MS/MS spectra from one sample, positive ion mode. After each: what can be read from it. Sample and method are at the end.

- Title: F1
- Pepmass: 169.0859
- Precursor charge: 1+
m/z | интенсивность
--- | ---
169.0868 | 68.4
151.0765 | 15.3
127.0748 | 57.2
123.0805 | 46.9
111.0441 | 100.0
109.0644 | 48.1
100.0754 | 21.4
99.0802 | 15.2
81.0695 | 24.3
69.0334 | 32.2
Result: By mass alone: 123.0805 C8H11O+, 111.0441 C6H7O2+, 109.0644 C7H9O+, 100.0754 C5H10NO+, 99.0802 C6H11O+, 81.0695 C6H9+, 69.0334 C4H5O+. Observed at 4.4 min.

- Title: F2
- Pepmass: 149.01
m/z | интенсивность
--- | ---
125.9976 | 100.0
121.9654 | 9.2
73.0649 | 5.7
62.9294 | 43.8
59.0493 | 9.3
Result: Unknown. Observed at 4.4 min.

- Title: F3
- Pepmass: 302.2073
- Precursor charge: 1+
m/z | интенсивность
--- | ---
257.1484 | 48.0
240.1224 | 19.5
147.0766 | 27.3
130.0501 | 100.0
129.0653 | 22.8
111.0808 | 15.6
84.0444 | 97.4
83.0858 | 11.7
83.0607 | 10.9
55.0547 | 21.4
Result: By mass alone: 147.0766 C5H11N2O3+, 130.0501 C5H8NO3+, 111.0808 C7H11O+, 84.0444 C4H6NO+, 83.0858 C6H11+, 83.0607 C4H7N2+, 55.0547 C4H7+. Observed at 4.4 min.

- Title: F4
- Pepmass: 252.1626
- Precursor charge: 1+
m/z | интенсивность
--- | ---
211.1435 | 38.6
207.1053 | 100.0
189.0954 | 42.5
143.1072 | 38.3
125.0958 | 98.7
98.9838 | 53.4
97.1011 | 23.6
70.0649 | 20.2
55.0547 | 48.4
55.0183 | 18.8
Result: No confident match or formula. Observed at 4.4 min.

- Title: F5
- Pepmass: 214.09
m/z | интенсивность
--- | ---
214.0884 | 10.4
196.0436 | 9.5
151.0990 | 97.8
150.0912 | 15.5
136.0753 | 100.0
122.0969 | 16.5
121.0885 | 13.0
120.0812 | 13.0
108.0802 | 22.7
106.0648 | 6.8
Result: By mass alone: 150.0912 C9H12NO+, 122.0969 C8H12N+, 120.0812 C8H10N+, 106.0648 C7H8N+. Observed at 4.4 min.

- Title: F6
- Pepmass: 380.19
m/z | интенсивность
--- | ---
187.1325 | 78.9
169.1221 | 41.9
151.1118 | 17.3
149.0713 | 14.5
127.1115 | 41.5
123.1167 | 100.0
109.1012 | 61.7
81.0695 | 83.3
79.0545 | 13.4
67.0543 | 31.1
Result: By mass alone: 169.1221 C10H17O2+, 151.1118 C10H15O+, 127.1115 C8H15O+, 123.1167 C9H15+, 109.1012 C8H13+, 81.0695 C6H9+, 79.0545 C6H7+, 67.0543 C5H7+. Observed at 4.4 min.

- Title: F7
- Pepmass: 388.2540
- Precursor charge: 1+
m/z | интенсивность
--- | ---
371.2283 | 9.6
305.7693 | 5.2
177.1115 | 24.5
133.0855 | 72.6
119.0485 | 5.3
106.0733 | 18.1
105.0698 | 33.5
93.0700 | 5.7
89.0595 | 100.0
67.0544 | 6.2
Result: By mass alone: 105.0698 C8H9+, 93.0700 C7H9+, 89.0595 C4H9O2+, 67.0544 C5H7+. Observed at 4.4 min.

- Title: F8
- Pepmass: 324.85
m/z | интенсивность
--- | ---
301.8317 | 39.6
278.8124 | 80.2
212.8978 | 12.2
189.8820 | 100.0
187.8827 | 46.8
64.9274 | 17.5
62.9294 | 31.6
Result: Likely inorganic or metal-containing ion. Observed at 4.4 min.

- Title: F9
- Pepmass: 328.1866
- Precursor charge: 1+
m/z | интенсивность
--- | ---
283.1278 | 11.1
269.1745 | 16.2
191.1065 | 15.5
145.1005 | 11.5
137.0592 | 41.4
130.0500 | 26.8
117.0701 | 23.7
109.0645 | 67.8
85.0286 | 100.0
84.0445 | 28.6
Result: By mass alone: 130.0500 C5H8NO3+, 117.0701 C9H9+, 109.0645 C7H9O+, 85.0286 C4H5O2+, 84.0445 C4H6NO+. Observed at 4.4 min.

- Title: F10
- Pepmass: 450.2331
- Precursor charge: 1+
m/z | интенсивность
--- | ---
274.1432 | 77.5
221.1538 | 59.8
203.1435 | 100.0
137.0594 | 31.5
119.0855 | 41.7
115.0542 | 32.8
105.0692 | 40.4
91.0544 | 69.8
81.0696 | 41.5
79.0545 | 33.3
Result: By mass alone: 119.0855 C9H11+, 115.0542 C9H7+, 91.0544 C7H7+, 81.0696 C6H9+, 79.0545 C6H7+. Observed at 4.4 min.

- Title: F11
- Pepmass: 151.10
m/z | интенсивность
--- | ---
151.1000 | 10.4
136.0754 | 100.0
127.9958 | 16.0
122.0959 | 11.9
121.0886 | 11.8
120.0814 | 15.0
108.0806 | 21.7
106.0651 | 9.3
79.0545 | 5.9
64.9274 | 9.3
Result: By mass alone: 136.0754 C8H10NO+, 120.0814 C8H10N+, 108.0806 C7H10N+, 106.0651 C7H8N+, 79.0545 C6H7+. Observed at 4.4 min.

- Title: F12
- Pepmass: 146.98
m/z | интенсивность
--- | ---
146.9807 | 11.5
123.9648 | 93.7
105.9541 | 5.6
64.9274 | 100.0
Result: Likely inorganic or metal-containing ion. Observed at 4.4 min.

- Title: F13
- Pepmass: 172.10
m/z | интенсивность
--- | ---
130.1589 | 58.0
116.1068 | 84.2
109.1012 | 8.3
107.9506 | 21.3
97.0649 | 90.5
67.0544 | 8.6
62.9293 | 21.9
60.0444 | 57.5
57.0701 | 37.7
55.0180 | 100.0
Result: By mass alone: 109.1012 C8H13+. Observed at 4.4 min.

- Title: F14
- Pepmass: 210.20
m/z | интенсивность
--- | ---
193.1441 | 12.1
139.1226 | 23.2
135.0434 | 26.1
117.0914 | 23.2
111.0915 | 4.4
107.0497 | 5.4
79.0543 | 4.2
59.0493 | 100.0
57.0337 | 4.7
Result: No confident match or formula. Observed at 4.4 min.

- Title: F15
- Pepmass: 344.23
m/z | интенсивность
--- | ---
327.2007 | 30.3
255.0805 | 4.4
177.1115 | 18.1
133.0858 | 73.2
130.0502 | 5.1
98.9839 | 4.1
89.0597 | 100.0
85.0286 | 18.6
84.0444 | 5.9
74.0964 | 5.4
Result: By mass alone: 133.0858 C6H13O3+, 130.0502 C5H8NO3+, 89.0597 C4H9O2+, 85.0286 C4H5O2+, 84.0444 C4H6NO+, 74.0964 C4H12N+. Observed at 4.4 min.

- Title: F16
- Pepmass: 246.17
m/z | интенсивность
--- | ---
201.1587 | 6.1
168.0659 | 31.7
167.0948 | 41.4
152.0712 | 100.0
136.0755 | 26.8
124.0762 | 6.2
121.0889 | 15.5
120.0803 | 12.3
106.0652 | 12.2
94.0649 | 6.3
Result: Not annotated. Observed at 4.5 min.

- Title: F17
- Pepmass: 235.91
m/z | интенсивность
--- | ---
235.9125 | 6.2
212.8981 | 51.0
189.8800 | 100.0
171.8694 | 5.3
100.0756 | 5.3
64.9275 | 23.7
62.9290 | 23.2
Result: Likely inorganic or metal-containing ion. Observed at 4.5 min.

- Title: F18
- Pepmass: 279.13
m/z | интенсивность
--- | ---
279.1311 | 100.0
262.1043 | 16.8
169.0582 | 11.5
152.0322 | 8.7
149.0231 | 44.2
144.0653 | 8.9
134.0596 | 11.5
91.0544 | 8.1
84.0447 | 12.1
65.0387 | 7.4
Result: By mass alone: 144.0653 C6H10NO3+, 91.0544 C7H7+, 84.0447 C4H6NO+, 65.0387 C5H5+. Observed at 4.5 min.

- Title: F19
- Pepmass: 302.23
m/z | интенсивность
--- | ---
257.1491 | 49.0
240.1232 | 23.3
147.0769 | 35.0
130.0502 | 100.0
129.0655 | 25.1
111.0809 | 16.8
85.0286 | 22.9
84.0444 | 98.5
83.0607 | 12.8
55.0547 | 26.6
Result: By mass alone: 85.0286 C4H5O2+, 84.0444 C4H6NO+, 83.0607 C4H7N2+, 55.0547 C4H7+. Observed at 4.5 min.

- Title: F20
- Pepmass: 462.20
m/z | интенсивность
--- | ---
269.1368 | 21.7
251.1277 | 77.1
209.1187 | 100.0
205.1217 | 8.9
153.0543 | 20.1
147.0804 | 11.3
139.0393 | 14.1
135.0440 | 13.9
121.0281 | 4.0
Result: By mass alone: 153.0543 C8H9O3+, 139.0393 C7H7O3+. Observed at 4.5 min.

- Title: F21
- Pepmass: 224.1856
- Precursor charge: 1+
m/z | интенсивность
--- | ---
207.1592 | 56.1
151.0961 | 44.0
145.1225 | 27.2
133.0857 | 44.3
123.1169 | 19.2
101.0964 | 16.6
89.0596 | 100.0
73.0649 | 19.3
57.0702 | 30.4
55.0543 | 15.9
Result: Not annotated. Observed at 4.5 min.

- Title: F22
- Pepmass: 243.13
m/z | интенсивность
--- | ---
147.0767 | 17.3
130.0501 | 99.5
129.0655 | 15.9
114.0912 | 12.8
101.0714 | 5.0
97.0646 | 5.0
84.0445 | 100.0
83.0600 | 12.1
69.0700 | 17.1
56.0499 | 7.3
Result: By mass alone: 147.0767 C5H11N2O3+, 114.0912 C6H12NO+, 69.0700 C5H9+, 56.0499 C3H6N+. Observed at 4.5 min.

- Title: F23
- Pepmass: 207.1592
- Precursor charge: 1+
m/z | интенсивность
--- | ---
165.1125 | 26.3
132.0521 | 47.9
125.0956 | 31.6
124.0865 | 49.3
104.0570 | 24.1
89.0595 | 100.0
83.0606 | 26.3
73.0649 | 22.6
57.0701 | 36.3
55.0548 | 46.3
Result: By mass alone: 165.1125 C7H17O4+, 124.0865 C6H10N3+, 89.0595 C4H9O2+, 83.0606 C4H7N2+, 73.0649 C4H9O+, 57.0701 C4H9+. Observed at 4.5 min.

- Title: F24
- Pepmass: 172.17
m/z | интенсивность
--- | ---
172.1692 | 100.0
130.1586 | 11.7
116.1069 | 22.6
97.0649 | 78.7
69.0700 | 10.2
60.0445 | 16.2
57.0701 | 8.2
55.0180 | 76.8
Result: By mass alone: 130.1586 C8H20N+, 116.1069 C6H14NO+, 69.0700 C5H9+, 60.0445 C2H6NO+, 57.0701 C4H9+. Observed at 4.5 min.

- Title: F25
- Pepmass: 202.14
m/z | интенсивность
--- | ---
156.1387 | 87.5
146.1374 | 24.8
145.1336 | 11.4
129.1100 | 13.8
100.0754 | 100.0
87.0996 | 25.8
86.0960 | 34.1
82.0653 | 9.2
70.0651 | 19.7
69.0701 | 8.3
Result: No confident match or formula. Observed at 4.5 min.

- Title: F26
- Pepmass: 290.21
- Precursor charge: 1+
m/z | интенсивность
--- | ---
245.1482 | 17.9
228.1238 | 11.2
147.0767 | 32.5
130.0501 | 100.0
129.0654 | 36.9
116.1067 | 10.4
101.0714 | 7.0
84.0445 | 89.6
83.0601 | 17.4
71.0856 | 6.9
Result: By mass alone: 116.1067 C6H14NO+, 84.0445 C4H6NO+, 83.0601 C4H7N2+, 71.0856 C5H11+. Observed at 4.5 min.

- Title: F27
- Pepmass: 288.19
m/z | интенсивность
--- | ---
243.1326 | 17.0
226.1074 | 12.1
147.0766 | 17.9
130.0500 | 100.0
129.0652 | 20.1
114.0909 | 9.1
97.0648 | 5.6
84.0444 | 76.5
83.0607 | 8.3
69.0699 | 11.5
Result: By mass alone: 147.0766 C5H11N2O3+, 130.0500 C5H8NO3+, 114.0909 C6H12NO+, 97.0648 C6H9O+, 84.0444 C4H6NO+, 83.0607 C4H7N2+, 69.0699 C5H9+. Observed at 4.5 min.

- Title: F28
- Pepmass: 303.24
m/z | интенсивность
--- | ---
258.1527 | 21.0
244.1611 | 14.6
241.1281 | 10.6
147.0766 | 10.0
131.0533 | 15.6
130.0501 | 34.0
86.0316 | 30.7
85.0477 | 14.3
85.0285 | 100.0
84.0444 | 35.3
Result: By mass alone: 147.0766 C5H11N2O3+, 130.0501 C5H8NO3+, 85.0285 C4H5O2+, 84.0444 C4H6NO+. Observed at 4.5 min.

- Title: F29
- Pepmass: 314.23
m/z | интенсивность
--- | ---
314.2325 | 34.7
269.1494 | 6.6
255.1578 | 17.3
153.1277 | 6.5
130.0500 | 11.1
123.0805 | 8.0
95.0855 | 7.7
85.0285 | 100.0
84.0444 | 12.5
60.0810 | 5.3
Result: By mass alone: 95.0855 C7H11+, 85.0285 C4H5O2+, 84.0444 C4H6NO+, 60.0810 C3H10N+. Observed at 4.5 min.

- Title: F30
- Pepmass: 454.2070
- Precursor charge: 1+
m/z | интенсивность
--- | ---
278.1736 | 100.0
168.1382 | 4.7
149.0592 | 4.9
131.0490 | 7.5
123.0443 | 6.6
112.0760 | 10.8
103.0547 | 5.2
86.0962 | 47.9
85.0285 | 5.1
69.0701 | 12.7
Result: By mass alone: 123.0443 C7H7O2+, 112.0760 C6H10NO+, 103.0547 C8H7+, 86.0962 C5H12N+, 85.0285 C4H5O2+, 69.0701 C5H9+. Observed at 4.5 min.

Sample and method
Sample origin: Homo sapiens
MS platform: Q Exactive
Study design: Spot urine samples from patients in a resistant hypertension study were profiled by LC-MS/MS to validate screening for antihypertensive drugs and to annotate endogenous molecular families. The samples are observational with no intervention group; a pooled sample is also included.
Method: pHILIC, Q Exactive, positive mode MS/MS
Extract: chloroform/methanol/water (1:3:1)
Clinical group: resistant hypertension patients
Material: urine
Smoking: ExSmoker
Project: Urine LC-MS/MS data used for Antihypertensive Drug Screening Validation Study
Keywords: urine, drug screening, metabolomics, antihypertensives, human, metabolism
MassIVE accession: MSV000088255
